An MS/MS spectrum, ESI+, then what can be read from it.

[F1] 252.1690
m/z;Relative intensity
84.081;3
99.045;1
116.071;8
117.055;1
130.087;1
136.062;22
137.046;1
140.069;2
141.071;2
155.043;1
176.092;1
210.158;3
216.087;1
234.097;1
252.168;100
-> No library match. Formula: undetermined. Mass differences fit C2H2O to 210.158. Low-mass fragments fit 130.087 C6H12NO2+, 116.071 C5H10NO2+, 84.081 C5H10N+. RT = 17 s

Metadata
Species: Mus musculus
Acquired on: Q Exactive
Preparation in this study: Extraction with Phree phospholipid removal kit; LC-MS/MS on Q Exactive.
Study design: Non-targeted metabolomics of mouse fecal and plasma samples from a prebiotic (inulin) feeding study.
Material: feces
Treatment: inulin prebiotic
Extract: Phree phospholipid removal kit
Project: Plasma and Fecal Samples
